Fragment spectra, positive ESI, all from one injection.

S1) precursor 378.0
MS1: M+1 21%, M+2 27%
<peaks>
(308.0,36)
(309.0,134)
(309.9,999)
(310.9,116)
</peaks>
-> Best ion formula, uncertain: C15H17Cl3N3O2+. The selected precursor is its M+2 isotope peak. tR 634 s. Energy setting: 35.

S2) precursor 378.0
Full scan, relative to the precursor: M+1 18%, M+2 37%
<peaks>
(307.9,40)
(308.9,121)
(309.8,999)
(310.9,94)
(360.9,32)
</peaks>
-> Composition C15H17Cl3N3O2+; not identified further. The selected precursor is its M+2 isotope peak. tR 640 s. Energy setting: 35.

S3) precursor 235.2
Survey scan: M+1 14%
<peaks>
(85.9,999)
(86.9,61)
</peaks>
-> Best ion formula, uncertain: C14H23N2O+. The call may need more than this one scan. tR 641 s. Energy setting: 35.

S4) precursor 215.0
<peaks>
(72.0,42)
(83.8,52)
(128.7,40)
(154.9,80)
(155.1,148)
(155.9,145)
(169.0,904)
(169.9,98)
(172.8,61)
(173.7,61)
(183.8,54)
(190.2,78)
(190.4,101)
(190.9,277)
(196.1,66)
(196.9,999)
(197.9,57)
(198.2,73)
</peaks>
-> Best ion formula, uncertain: C6H8NaO7+. The call may need more than this one scan. tR 657 s. Energy setting: 35.

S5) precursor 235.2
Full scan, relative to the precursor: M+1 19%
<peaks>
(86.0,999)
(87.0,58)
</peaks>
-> Best ion formula, uncertain: C14H23N2O+. The call may need more than this one scan. tR 674 s. Energy setting: 35.

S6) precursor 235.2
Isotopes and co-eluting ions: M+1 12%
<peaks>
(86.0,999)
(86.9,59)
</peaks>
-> Best ion formula, uncertain: C14H23N2O+. The call may need more than this one scan. tR 681 s. Energy setting: 35.

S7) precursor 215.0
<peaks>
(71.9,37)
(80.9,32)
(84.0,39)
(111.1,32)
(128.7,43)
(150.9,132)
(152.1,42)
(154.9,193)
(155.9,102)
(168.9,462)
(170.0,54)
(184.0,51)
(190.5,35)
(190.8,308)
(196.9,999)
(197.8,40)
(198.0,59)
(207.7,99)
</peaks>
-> Best ion formula, uncertain: C6H8NaO7+. The call may need more than this one scan. tR 708 s. Energy setting: 35.

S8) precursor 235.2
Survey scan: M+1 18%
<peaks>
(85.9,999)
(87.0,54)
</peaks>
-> Best ion formula, uncertain: C14H23N2O+. The call may need more than this one scan. tR 736 s. Energy setting: 35.

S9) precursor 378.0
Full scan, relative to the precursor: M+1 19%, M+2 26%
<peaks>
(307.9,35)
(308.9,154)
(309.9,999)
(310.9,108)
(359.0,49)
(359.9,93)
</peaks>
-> Composition C15H17Cl3N3O2+; not identified further. The selected precursor is its M+2 isotope peak. tR 753 s. Energy setting: 35.

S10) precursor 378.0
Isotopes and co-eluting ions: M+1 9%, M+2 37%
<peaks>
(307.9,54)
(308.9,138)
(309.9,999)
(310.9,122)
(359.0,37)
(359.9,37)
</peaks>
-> Composition C15H17Cl3N3O2+; not identified further. The selected precursor is its M+2 isotope peak. tR 770 s. Energy setting: 35.

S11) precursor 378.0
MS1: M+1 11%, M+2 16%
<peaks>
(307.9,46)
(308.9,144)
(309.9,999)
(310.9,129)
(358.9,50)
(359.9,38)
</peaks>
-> Composition C15H17Cl3N3O2+; not identified further. The selected precursor is its M+2 isotope peak. tR 777 s. Energy setting: 35.

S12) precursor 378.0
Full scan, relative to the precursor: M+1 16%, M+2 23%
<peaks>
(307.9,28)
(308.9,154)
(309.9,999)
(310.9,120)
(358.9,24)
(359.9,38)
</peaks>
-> Composition C15H17Cl3N3O2+; not identified further. The selected precursor is its M+2 isotope peak. tR 783 s. Energy setting: 35.

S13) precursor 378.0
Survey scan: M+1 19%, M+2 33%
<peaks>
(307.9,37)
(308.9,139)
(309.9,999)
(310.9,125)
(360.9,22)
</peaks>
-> Composition C15H17Cl3N3O2+; not identified further. The selected precursor is its M+2 isotope peak. tR 789 s. Energy setting: 35.

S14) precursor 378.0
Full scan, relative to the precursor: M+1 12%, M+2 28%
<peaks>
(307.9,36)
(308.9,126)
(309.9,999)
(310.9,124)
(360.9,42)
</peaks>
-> Composition C15H17Cl3N3O2+; not identified further. The selected precursor is its M+2 isotope peak. tR 794 s. Energy setting: 35.

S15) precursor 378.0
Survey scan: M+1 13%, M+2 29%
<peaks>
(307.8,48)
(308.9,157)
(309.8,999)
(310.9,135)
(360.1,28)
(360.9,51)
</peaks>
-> Composition C15H17Cl3N3O2+; not identified further. The selected precursor is its M+2 isotope peak. tR 812 s. Energy setting: 35.

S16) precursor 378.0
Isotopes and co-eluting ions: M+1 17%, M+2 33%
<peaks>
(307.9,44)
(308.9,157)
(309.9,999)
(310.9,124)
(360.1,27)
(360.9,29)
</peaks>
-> Composition C15H17Cl3N3O2+; not identified further. The selected precursor is its M+2 isotope peak. tR 817 s. Energy setting: 35.

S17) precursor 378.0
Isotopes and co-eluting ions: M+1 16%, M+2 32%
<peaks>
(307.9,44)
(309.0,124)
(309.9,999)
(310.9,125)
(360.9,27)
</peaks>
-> Composition C15H17Cl3N3O2+; not identified further. The selected precursor is its M+2 isotope peak. tR 823 s. Energy setting: 35.

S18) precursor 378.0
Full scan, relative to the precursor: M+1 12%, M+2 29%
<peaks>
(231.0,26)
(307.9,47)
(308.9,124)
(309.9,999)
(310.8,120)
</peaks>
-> Best ion formula, uncertain: C15H17Cl3N3O2+. The selected precursor is its M+2 isotope peak. tR 869 s. Energy setting: 35.

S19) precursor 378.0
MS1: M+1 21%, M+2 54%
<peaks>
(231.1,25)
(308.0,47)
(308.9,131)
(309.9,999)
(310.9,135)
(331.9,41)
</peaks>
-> Best ion formula, uncertain: C15H17Cl3N3O2+. The selected precursor is its M+2 isotope peak. tR 875 s. Energy setting: 35.

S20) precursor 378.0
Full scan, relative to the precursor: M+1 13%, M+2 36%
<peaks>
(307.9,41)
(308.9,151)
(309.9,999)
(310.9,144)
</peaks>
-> Best ion formula, uncertain: C15H17Cl3N3O2+. The selected precursor is its M+2 isotope peak. tR 880 s. Energy setting: 35.

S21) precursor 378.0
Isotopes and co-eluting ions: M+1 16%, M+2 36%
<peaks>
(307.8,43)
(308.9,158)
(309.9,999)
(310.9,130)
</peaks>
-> Best ion formula, uncertain: C15H17Cl3N3O2+. The selected precursor is its M+2 isotope peak. tR 903 s. Energy setting: 35.

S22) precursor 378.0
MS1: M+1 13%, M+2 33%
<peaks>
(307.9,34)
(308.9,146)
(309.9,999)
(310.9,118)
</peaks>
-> Best ion formula, uncertain: C15H17Cl3N3O2+. The selected precursor is its M+2 isotope peak. tR 909 s. Energy setting: 35.

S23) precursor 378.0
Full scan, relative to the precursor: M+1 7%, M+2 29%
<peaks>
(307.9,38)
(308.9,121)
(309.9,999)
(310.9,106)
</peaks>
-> Best ion formula, uncertain: C15H17Cl3N3O2+. The selected precursor is its M+2 isotope peak. tR 915 s. Energy setting: 35.

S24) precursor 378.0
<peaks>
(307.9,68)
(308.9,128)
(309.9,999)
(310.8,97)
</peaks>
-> Best ion formula, uncertain: C15H17Cl3N3O2+. The selected precursor is its M+2 isotope peak. tR 922 s. Energy setting: 35.

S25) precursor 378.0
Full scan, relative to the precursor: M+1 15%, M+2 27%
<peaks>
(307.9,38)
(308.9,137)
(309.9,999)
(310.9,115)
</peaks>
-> Best ion formula, uncertain: C15H17Cl3N3O2+. The selected precursor is its M+2 isotope peak. tR 928 s. Energy setting: 35.

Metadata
Source given for the study: Lotus japonicus
Instrument: LTQ-FT (Thermo Fisher Scientific)
Sample: organism: Lotus japonicus; tissue: leaf; ecotype: MG-20
Study: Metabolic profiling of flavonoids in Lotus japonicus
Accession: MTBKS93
